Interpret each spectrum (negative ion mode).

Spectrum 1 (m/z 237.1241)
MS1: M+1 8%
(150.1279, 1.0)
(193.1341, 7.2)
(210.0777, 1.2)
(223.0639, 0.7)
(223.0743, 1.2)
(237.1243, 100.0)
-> Formula candidates: C12H17N2O3- (55% of fragment height); C10H22O4P- (40% of fragment height). Assuming C12H17N2O3-: fragment formulas: 193.1341 C11H17N2O-, 150.1279 C10H16N-. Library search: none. Observed at 16 s. CE 35.

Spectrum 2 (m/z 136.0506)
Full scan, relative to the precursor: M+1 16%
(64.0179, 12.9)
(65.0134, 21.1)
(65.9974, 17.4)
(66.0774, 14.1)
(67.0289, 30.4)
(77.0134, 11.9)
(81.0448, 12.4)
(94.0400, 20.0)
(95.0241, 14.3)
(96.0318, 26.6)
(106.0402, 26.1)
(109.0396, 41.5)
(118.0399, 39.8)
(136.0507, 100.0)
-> Tentative composition C6H6N3O-. This scan alone may not settle the call. Observed at 17 s. CE 35.
Fragment ions: 64.0179 C4H2N- (loss of C2H4N2O); 65.0134 C3HN2- (loss of C3H5NO); 65.9974 C3NO- (loss of C3H6N2); 67.0289 C3H3N2- (loss of C3H3NO); 77.0134 C4HN2- (loss of C2H5NO); 81.0448 C4H5N2- (loss of C2HNO); 94.0400 C4H4N3- (loss of C2H2O); 95.0241 C4H3N2O- (loss of C2H3N); 96.0318 C4H4N2O-•; 106.0402 C5H4N3- (loss of CH2O); 109.0396 C5H5N2O- (loss of HCN); 118.0399 C6H4N3- (loss of H2O); 136.0507 precursor

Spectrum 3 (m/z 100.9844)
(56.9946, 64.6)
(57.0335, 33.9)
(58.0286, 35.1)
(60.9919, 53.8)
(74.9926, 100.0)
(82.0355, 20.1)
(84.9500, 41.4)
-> Mass differences fit CO2 to 56.9946. No formula scored well. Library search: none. Observed at 17 s. CE 35.

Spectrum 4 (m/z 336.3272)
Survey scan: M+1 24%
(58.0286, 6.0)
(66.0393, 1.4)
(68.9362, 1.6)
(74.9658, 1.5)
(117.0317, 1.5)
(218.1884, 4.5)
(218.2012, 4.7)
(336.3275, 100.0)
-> By mass alone: 58.0286 C2H4NO-. Formula candidates: C22H42NO- (40% of fragment height). The first would be C22H43NO as [M-H]-. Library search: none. Observed at 18 s. CE 35.

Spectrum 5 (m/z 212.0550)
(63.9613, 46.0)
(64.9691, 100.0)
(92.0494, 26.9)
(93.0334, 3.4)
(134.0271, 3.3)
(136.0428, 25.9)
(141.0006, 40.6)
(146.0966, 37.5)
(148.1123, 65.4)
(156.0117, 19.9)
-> Tentative composition C9H10NO5-. The call may need more than this one scan. The spectrum may be mixed. Observed at 18 s. CE 35.

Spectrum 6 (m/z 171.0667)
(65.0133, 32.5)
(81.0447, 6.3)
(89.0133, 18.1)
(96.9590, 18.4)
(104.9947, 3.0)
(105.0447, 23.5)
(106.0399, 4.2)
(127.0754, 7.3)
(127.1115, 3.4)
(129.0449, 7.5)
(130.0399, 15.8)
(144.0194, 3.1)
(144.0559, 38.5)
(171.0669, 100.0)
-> Tentative composition C9H7N4-. The call may need more than this one scan. The spectrum may be mixed. Observed at 18 s. CE 35.
Fragment ions: 65.0133 C3HN2-; 105.0447 C6H5N2- (loss of C3H2N2); 106.0399 C5H4N3- (loss of C4H3N); 129.0449 C8H5N2- (loss of CH2N2); 130.0399 C7H4N3- (loss of C2H3N); 144.0559 C8H6N3- (loss of HCN); 171.0669 precursor

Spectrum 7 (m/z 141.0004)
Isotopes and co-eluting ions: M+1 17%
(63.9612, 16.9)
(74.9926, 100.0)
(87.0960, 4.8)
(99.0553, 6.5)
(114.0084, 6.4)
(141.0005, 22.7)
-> Tentative composition C6H5O2S-. This scan alone may not settle the call. Much of the strong signal is not assigned to this ion. Observed at 19 s. CE 35.

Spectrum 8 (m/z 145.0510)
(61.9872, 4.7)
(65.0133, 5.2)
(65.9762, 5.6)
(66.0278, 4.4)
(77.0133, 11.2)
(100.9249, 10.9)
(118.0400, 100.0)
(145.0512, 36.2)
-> Ion C7H5N4-, likely [M-H]- of C7H6N4; structure open. This scan alone may not settle the call. Observed at 19 s. CE 35.
Fragment ions: 65.0133 C3HN2- (loss of C4H4N2); 77.0133 C4HN2- (loss of C3H4N2); 118.0400 C6H4N3- (loss of HCN); 145.0512 precursor

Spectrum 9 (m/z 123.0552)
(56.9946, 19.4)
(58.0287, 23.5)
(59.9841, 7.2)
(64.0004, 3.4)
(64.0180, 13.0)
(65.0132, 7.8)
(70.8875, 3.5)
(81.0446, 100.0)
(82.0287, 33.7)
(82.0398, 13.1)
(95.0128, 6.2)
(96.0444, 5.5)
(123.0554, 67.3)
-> Mass differences fit C2H2O to 81.0446. By mass alone: 82.0398 C3H4N3-, 82.0287 C4H4NO-, 81.0446 C4H5N2-. No formula scored well. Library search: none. The spectrum may be mixed. Observed at 20 s. CE 35.

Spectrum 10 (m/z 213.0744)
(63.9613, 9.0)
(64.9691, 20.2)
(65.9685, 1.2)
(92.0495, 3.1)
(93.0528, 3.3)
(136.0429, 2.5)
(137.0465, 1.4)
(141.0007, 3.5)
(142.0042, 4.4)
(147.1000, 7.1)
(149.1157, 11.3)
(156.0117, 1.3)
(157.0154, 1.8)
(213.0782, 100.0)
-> By mass alone: 92.0495 C6H6N-. No formula scored well. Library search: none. The spectrum may be mixed. Observed at 21 s. CE 35.

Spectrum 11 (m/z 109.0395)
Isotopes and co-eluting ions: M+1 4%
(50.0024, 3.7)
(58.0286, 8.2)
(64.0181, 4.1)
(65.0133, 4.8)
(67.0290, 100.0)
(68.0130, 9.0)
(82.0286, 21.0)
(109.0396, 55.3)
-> Mass differences fit HCN to 82.0286, C2H2O to 67.0290. By mass alone: 82.0286 C4H4NO-, 68.0130 C3H2NO-, 67.0290 C3H3N2-. No formula scored well. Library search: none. Observed at 25 s. CE 35.

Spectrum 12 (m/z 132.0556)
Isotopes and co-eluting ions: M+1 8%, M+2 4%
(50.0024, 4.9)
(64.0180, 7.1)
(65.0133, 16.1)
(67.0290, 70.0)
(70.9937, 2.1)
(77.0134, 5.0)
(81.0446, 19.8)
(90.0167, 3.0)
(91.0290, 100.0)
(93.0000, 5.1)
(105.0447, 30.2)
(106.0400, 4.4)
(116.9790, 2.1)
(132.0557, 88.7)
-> Tentative composition C7H6N3-. The call may need more than this one scan. Observed at 25 s. CE 35.
Fragment ions: 50.0024 C3N- (loss of C4H6N2); 64.0180 C4H2N- (loss of C3H4N2); 65.0133 C3HN2- (loss of C4H5N); 67.0290 C3H3N2- (loss of C4H3N); 77.0134 C4HN2- (loss of C3H5N); 91.0290 C5H3N2- (loss of C2H3N); 105.0447 C6H5N2- (loss of HCN); 106.0400 C5H4N3- (loss of C2H2); 132.0557 precursor

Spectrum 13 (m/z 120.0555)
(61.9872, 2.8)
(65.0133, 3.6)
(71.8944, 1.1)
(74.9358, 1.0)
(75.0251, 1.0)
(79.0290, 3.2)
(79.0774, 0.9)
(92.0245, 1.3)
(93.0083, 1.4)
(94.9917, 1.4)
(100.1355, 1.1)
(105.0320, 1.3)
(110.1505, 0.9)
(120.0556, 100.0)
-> Mass differences fit C2H4 to 92.0245. By mass alone: 79.0290 C4H3N2-. No formula scored well. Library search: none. Observed at 26 s. CE 35.

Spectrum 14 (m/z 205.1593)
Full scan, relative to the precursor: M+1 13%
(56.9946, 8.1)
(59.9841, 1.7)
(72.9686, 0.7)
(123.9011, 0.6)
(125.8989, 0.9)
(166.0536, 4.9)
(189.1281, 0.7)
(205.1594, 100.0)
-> Tentative composition C14H21O-. May be an in-source fragment. Observed at 27 s. CE 35.

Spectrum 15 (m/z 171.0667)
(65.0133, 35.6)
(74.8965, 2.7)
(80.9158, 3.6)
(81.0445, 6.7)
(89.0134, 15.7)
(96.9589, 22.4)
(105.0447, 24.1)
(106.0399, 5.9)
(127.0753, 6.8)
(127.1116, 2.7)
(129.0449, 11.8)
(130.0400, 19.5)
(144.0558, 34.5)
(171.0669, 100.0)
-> Tentative composition C9H7N4-. May be an in-source fragment. Observed at 29 s. CE 35.
Fragment ions: 65.0133 C3HN2-; 105.0447 C6H5N2- (loss of C3H2N2); 106.0399 C5H4N3- (loss of C4H3N); 129.0449 C8H5N2- (loss of CH2N2); 130.0400 C7H4N3- (loss of C2H3N); 144.0558 C8H6N3- (loss of HCN); 171.0669 precursor

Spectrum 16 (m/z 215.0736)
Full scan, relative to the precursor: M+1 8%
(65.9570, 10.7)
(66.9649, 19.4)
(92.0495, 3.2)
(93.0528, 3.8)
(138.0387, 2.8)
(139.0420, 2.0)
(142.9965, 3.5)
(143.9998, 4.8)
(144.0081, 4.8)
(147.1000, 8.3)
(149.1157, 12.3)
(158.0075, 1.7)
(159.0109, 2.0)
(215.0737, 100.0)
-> No formula scored well. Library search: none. Observed at 30 s. CE 35.

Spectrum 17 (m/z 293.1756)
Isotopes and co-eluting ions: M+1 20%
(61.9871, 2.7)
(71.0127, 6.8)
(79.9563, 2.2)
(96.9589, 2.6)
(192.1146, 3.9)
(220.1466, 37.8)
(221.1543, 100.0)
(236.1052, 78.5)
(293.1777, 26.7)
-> Ion formula C17H25O4-; adduct and structure open. This scan alone may not settle the call. Observed at 31 s. CE 35.

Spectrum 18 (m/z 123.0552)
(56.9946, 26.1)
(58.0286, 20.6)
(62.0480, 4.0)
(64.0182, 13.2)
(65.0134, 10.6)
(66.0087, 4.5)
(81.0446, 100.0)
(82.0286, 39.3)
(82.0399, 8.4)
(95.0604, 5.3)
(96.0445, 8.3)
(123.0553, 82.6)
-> Mass differences fit C2H2O to 81.0446. By mass alone: 95.0604 C5H7N2-, 82.0286 C4H4NO-, 81.0446 C4H5N2-, 64.0182 C4H2N-. No formula scored well. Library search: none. Observed at 31 s. CE 35.

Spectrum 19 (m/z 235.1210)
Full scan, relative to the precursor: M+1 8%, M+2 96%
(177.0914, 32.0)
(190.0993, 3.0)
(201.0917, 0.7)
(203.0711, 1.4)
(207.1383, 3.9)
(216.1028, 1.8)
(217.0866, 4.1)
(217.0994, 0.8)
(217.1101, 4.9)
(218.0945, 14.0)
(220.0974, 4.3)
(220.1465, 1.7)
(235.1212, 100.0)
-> Formula candidates: C10H20ClN2O2- (84% of fragment height). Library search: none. Observed at 32 s. CE 35.

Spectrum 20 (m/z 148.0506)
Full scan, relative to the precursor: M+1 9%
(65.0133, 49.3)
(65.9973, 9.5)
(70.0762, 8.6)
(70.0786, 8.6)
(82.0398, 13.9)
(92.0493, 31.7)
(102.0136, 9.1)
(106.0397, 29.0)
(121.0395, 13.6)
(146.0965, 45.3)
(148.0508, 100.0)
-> Mass differences fit HCN to 121.0395, C2H2O to 106.0397. By mass alone: 92.0493 C6H6N-. No formula scored well. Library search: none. Observed at 34 s. CE 35.

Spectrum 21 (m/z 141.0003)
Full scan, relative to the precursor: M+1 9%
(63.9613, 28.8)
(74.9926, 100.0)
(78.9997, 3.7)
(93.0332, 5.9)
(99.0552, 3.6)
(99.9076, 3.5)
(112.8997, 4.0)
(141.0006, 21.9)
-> Tentative composition C6H5O2S-. This scan alone may not settle the call. Much of the strong signal is not assigned to this ion. Observed at 34 s. CE 35.

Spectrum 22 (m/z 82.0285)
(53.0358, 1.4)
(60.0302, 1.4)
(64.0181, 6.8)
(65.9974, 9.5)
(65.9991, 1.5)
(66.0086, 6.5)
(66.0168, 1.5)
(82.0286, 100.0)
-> Mass differences fit H2O to 64.0181. By mass alone: 64.0181 C4H2N-. No formula scored well. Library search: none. The spectrum may be mixed. Observed at 35 s. CE 35.

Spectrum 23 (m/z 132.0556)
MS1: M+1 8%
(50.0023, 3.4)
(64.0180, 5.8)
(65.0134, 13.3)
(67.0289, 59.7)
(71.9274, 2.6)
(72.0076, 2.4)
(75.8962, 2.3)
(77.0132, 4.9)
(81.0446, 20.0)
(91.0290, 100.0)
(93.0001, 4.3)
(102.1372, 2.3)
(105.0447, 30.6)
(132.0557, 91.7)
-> Tentative composition C7H6N3-. The call may need more than this one scan. Observed at 37 s. CE 35.
Fragment ions: 64.0180 C4H2N- (loss of C3H4N2); 65.0134 C3HN2- (loss of C4H5N); 67.0289 C3H3N2- (loss of C4H3N); 77.0132 C4HN2- (loss of C3H5N); 91.0290 C5H3N2- (loss of C2H3N); 105.0447 C6H5N2- (loss of HCN); 132.0557 precursor

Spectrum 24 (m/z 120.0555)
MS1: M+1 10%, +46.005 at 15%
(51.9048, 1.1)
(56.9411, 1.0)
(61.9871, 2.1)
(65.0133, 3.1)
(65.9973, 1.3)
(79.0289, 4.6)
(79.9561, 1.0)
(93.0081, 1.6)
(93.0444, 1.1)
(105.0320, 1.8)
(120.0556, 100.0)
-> Mass differences fit HCN to 93.0444. By mass alone: 93.0444 C5H5N2-, 79.0289 C4H3N2-. No formula scored well. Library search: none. Observed at 38 s. CE 35.

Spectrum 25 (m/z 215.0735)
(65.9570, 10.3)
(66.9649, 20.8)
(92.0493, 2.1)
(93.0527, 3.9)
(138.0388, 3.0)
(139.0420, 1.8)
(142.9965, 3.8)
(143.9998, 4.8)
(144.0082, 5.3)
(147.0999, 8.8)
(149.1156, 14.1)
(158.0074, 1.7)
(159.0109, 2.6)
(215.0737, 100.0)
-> No formula scored well. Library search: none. Observed at 41 s. CE 35.

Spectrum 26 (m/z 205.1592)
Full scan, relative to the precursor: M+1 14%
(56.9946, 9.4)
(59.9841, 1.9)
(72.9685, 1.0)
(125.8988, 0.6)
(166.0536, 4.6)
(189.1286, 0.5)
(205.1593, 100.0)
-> Tentative composition C14H21O-. May be an in-source fragment. Observed at 41 s. CE 35.

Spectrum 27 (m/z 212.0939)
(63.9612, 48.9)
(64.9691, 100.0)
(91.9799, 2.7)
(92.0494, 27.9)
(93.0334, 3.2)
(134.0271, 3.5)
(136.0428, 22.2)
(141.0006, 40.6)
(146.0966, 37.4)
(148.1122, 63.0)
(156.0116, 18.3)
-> By mass alone: 148.1122 C10H14N-, 146.0966 C10H12N-, 92.0494 C6H6N-. No formula scored well. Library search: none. The spectrum may be mixed. Observed at 42 s. CE 35.

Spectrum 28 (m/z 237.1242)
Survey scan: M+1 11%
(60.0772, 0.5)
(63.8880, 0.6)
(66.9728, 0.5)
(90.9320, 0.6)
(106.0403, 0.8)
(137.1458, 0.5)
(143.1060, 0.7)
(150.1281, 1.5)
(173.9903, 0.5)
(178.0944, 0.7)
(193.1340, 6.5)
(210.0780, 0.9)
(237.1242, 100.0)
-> Tentative composition C12H17N2O3-. Observed at 43 s. CE 35.
Fragment ions: 106.0403 C7H6O-•; 143.1060 C8H15O2- (loss of C4H2N2O); 150.1281 C10H16N- (loss of C2HNO3); 193.1340 C11H17N2O- (loss of CO2); 237.1242 precursor

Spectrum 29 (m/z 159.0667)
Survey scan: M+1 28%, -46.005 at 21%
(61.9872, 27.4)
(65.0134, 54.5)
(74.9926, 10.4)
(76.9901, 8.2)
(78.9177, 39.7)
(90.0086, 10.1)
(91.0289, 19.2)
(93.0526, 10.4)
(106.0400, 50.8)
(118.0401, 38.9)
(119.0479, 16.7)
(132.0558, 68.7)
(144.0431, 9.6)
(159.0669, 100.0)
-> Mass differences fit HCN to 132.0558. By mass alone: 91.0289 C5H3N2-. No formula scored well. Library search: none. Observed at 44 s. CE 35.

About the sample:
Instrument: Q Exactive
Study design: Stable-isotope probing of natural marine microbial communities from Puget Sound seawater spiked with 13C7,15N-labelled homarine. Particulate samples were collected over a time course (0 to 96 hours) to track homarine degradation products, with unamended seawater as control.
Sample: method: HILIC negative mode DDA; material: standard mix of compounds in water; run type: standard; sample source: Standards; chromatography: HILIC; SeQuant ZIC- pHILIC (150 x 2.1mm,5um)
Dataset: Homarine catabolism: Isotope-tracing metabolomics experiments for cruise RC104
